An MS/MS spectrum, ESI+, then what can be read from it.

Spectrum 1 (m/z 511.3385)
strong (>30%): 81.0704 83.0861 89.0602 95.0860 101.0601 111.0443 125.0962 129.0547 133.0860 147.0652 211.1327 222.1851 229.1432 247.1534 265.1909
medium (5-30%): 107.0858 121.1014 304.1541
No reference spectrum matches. Candidate ion formulas, none certain: C27H47N2O7+ (score 0.23, explains 93%). Low-mass fragments fit 125.0962 C8H13O+, 121.1014 C9H13+, 111.0443 C6H7O2+, 107.0858 C8H11+, 101.0601 C5H9O2+, 95.0860 C7H11+, 89.0602 C4H9O2+, 83.0861 C6H11+, 81.0704 C6H9+. Possible markers: 89.0602 (polyethylene glycol unit). RT 4.7 min.

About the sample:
Source given for the study: environmental samples
Instrument: Q Exactive
Study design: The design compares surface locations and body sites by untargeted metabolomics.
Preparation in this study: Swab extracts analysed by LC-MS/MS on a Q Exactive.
Area: driver
Material: car surface swab
Title: MS Human habitat Group 3
